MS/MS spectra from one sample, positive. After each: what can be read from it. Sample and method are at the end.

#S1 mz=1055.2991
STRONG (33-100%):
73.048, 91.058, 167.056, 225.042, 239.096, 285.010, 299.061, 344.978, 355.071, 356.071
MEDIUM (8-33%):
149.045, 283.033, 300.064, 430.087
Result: Likely siloxane background ion. Estimated probability 0.95. Retention 9.0 min. CE 40.

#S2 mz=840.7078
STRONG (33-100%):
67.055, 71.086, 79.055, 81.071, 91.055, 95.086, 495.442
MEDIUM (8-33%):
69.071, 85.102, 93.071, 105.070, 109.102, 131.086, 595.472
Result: The ion is C53H94NO6+. Class: Glycerolipids. Estimated probability 1.00. Retention 9.3 min. CE 40.
Annotated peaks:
- 67.055 C5H7+
- 69.071 C5H9+
- 71.086 C5H11+
- 79.055 C6H7+
- 81.071 C6H9+
- 85.102 C6H13+
- 91.055 C7H7+
- 93.071 C7H9+
- 95.086 C7H11+
- 105.070 C8H9+
- 109.102 C8H13+
- 131.086 C10H11+

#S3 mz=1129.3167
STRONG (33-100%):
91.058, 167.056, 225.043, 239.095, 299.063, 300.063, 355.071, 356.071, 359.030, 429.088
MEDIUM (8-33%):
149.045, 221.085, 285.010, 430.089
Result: Likely siloxane background ion. Estimated probability 0.95. Retention 9.4 min. CE 40.

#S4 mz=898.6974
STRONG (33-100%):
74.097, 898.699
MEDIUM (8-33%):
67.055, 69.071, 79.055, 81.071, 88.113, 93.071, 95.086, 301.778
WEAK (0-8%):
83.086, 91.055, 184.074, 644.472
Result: The ion is C57H94NaO6+. Class: Glycerolipids. What was isolated is the M+1 isotope of that ion. Estimated probability 0.91. Retention 9.4 min. CE 40.

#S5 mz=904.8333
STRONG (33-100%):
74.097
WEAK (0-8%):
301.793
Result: Tentative composition C57H110NO6+. Estimated probability 0.89. Retention 10.6 min. CE 40.

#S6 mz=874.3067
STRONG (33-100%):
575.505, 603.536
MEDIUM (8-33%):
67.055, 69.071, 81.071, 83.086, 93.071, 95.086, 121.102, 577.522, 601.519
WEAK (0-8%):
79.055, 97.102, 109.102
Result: Small ions: 121.102 C9H13+, 109.102 C8H13+, 97.102 C7H13+, 95.086 C7H11+, 93.071 C7H9+, 83.086 C6H11+, 81.071 C6H9+, 79.055 C6H7+, 69.071 C5H9+, 67.055 C5H7+. The spectrum may be mixed. Retention 10.6 min. CE 40.

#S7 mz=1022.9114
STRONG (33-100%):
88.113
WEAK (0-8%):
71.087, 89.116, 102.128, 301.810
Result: Small ions: 102.128 C6H16N+, 88.113 C5H14N+. Retention 10.8 min. CE 40.

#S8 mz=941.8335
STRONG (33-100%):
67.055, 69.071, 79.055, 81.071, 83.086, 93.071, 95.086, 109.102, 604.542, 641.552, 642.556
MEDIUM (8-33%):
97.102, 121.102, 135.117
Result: Tentative composition C60H110NO6+. Retention 10.9 min. CE 40.

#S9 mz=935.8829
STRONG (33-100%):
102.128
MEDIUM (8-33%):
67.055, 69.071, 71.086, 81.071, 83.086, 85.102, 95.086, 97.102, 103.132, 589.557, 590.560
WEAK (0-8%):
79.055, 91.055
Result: Small ions: 102.128 C6H16N+, 97.102 C7H13+, 95.086 C7H11+, 91.055 C7H7+, 85.102 C6H13+, 83.086 C6H11+, 81.071 C6H9+, 79.055 C6H7+, 71.086 C5H11+, 69.071 C5H9+, 67.055 C5H7+. The spectrum may be mixed. Retention 10.9 min. CE 40.

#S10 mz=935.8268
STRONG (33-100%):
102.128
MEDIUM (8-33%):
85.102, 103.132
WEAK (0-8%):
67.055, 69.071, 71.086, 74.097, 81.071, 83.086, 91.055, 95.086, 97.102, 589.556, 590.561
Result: Tentative composition C61H108NO5+. What was isolated is the M+1 isotope of that ion. Estimated probability 0.78. The spectrum may be mixed. Retention 10.9 min. CE 40.

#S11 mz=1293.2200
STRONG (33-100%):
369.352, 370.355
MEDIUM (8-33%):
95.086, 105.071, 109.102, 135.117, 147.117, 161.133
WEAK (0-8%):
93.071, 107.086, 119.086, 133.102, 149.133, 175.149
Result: Small ions: 135.117 C10H15+, 133.102 C10H13+, 109.102 C8H13+, 107.086 C8H11+, 105.071 C8H9+, 95.086 C7H11+, 93.071 C7H9+. Retention 11.0 min. CE 40.

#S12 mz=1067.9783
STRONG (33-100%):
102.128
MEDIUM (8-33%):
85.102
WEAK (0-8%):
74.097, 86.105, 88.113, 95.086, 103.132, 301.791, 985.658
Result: Small ions: 102.128 C6H16N+, 88.113 C5H14N+, 85.102 C6H13+. Retention 11.5 min. CE 40.

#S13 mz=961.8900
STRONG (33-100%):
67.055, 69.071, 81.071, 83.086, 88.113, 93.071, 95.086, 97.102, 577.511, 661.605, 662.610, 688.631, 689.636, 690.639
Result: Tentative composition C60H117N2O6+. Another ion of the same compound would help confirm this. Estimated probability 0.84. Retention 11.7 min. CE 40.
Annotated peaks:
- 67.055 C5H7+
- 69.071 C5H9+
- 81.071 C6H9+
- 83.086 C6H11+
- 88.113 C5H14N+
- 93.071 C7H9+
- 95.086 C7H11+
- 97.102 C7H13+
- 577.511 C36H67NO4+•
- 661.605 C42H79NO4+•
- 662.610 C42H80NO4+
- 688.631 C44H82NO4+
- 689.636 C44H83NO4+•

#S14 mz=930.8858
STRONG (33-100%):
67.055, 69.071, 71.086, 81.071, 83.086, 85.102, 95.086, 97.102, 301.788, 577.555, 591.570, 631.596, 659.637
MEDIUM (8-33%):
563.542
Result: Tentative composition C60H116NO5+. Estimated probability 0.56. Retention 11.9 min. CE 40.
Annotated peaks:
- 67.055 C5H7+
- 69.071 C5H9+
- 71.086 C5H11+
- 81.071 C6H9+
- 83.086 C6H11+
- 85.102 C6H13+
- 95.086 C7H11+
- 97.102 C7H13+
- 563.542 C37H71O3+
- 659.637 C44H83O3+

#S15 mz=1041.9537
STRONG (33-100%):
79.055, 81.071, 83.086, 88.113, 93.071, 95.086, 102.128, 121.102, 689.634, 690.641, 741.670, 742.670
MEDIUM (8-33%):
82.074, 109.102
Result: Tentative composition C66H125N2O6+. Another ion of the same compound would help confirm this. Estimated probability 0.69. Retention 12.0 min. CE 40.
Annotated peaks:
- 79.055 C6H7+
- 81.071 C6H9+
- 83.086 C6H11+
- 88.113 C5H14N+
- 93.071 C7H9+
- 95.086 C7H11+
- 102.128 C6H16N+
- 109.102 C8H13+
- 121.102 C9H13+
- 741.670 C48H87NO4+•

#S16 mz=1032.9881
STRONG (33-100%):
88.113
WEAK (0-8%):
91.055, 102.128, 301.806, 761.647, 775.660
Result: Small ions: 102.128 C6H16N+, 88.113 C5H14N+. Retention 12.1 min. CE 40.

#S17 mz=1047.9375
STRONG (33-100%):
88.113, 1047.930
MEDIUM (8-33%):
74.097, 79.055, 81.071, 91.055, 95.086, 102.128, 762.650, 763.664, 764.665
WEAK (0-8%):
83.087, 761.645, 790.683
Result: Small ions: 102.128 C6H16N+, 95.086 C7H11+, 91.055 C7H7+, 88.113 C5H14N+, 83.087 C6H11+, 81.071 C6H9+, 79.055 C6H7+, 74.097 C4H12N+. Often a marker: 91.055 (benzyl or tropylium); isomers are possible. Retention 12.1 min. CE 40.

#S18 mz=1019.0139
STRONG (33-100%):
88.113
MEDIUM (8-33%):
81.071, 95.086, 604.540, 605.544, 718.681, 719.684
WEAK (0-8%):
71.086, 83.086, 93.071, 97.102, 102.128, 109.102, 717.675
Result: Small ions: 95.086 C7H11+, 88.113 C5H14N+, 83.086 C6H11+, 81.071 C6H9+, 71.086 C5H11+. The spectrum may be mixed. Retention 12.2 min. CE 40.

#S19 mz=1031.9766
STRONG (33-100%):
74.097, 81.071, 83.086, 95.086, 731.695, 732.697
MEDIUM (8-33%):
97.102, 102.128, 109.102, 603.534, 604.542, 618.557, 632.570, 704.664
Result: Tentative composition C66H128NO6+. What was isolated is the M+1 isotope of that ion. Estimated probability 0.76. Retention 12.2 min. CE 40.

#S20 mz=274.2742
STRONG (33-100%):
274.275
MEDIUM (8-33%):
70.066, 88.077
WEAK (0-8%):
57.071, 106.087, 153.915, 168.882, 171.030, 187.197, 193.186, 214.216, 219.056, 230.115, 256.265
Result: C16H36NO2+; most likely C16H35NO2 as [M+H]+. No structure assigned. Estimated probability 0.86. Retention 14.4 min. CE 40.
Annotated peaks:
- 57.071 C4H9+
- 70.066 C4H8N+
- 88.077 C4H10NO+
- 106.087 C4H12NO2+
- 256.265 C16H34NO+ loss of H2O
- 274.275 C16H36NO2+ (precursor)
Structure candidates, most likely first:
- Lauryldiethanolamine, CCCCCCCCCCCCN(CCO)CCO as [M+H]+ 33%
- Palmitic acid, CCCCCCCCCCCCCCCC(=O)O as [M+NH4]+ 10%
- something else 57%

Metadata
Organism: Homo sapiens; Rickettsia parkeri
MS platform: Thermo Q Exactive HF hybrid Orbitrap
Study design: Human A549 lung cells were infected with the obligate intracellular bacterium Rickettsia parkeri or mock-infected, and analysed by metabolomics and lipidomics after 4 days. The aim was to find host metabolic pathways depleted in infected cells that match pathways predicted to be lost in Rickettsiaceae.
Time: 4 days
Treatment: Rickettsia parkeri infection
Material: A549 cells
Strain: A549
Project: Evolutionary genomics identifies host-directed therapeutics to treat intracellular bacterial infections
